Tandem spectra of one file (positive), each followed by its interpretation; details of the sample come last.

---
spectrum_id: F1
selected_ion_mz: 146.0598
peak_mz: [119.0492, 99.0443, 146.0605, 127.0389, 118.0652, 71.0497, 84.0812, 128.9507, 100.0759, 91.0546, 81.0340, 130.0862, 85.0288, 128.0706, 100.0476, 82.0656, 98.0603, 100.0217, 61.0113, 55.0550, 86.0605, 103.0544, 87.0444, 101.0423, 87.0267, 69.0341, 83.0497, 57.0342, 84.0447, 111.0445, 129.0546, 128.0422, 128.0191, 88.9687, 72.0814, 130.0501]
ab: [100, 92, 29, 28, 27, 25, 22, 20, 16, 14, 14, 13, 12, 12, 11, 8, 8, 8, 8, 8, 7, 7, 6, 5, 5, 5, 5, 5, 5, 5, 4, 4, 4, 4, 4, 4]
Neutral losses: HCN to 119.0492. By mass alone: 118.0652 C8H8N+, 103.0544 C8H7+, 98.0603 C5H8NO+, 91.0546 C7H7+, 84.0812 C5H10N+, 82.0656 C5H8N+, 81.0340 C5H5O+, 71.0497 C4H7O+, 55.0550 C4H7+. Often a marker: 84.0812 (lysine or pipecolate immonium); isomers are possible. Formula: undetermined. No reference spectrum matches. The spectrum may be mixed. tR 3.6 min. Energy setting: 30.

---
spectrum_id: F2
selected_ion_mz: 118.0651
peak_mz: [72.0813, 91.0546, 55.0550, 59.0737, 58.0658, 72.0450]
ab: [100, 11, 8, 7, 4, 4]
Ion formula C8H8N+; adduct and structure open. The spectrum may be mixed. tR 3.7 min. Energy setting: 30.

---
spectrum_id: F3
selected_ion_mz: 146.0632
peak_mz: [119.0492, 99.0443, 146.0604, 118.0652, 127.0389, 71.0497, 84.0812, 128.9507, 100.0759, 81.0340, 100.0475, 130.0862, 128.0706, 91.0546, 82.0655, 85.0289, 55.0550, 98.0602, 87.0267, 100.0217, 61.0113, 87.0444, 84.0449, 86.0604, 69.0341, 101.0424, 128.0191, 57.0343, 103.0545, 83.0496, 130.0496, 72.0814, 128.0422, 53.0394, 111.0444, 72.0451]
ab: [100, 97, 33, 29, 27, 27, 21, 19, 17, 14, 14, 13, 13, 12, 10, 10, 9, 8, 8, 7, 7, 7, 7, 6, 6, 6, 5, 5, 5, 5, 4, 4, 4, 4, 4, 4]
Best ion formula, uncertain: C6H12NOS+. The call may need more than this one scan. Some main peaks are unassigned, so the spectrum may be mixed. The spectrum may be mixed. tR 3.7 min. Energy setting: 30.

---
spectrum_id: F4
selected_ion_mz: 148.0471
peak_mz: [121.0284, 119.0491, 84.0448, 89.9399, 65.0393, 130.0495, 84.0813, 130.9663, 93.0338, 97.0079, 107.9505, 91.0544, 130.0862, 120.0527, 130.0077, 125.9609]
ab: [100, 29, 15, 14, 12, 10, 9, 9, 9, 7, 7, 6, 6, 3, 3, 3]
Ion formula C9H7O2+; adduct and structure open. The selected precursor is its M+1 isotope peak. Estimated probability 0.97. The spectrum may be mixed. tR 3.7 min. Energy setting: 30.

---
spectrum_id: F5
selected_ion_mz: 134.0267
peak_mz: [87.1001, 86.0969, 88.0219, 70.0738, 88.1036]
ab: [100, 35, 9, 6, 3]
Ion formula C4H8NO2S+; adduct and structure open. Some main peaks are unassigned, so the spectrum may be mixed. The spectrum may be mixed. tR 3.7 min. Energy setting: 30.

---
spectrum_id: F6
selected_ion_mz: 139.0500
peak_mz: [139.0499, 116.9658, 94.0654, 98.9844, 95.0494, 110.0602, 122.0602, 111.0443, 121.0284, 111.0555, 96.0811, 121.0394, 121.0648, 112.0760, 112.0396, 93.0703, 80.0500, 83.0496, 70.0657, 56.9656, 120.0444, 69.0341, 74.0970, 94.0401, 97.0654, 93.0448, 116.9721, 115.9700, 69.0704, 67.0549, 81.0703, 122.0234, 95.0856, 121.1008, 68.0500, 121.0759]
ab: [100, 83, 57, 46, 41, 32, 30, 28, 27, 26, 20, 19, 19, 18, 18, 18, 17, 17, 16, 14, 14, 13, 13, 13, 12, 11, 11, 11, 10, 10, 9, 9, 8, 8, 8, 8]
C6H7N2O2+; most likely C6H6N2O2 as [M+H]+. No structure assigned. The spectrum may be mixed. tR 3.7 min. Energy setting: 30.

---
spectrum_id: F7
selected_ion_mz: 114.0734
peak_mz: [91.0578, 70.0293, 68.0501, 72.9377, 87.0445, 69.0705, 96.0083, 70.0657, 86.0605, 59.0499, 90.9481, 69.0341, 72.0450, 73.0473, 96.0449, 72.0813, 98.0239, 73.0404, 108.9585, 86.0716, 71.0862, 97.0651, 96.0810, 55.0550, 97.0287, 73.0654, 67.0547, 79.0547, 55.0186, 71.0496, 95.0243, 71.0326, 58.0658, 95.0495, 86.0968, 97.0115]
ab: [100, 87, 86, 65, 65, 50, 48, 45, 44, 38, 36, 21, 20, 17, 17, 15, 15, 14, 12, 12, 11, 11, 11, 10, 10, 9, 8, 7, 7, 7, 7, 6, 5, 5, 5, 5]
Formula: undetermined. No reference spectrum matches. The spectrum may be mixed. tR 3.7 min. Energy setting: 30.

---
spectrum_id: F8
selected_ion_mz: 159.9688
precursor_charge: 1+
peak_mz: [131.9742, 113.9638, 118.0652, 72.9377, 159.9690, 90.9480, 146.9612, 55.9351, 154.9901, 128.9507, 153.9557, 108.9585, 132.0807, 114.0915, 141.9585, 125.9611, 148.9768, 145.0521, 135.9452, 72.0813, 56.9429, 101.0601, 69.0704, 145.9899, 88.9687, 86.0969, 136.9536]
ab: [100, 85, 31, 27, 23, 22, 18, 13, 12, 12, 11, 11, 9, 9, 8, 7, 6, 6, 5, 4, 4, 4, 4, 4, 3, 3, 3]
Reads as inorganic or metal-containing ion. Estimated probability 0.80. The spectrum may be mixed. tR 3.7 min. Energy setting: 30.

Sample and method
Organism or sample type: Mus musculus
Acquired on: Thermo Q Exactive Orbitrap
Method: positive mode
Material: kidney
Time: day 21 after surgery
Strain: C57BL/6
Treatment: sham surgery
Title: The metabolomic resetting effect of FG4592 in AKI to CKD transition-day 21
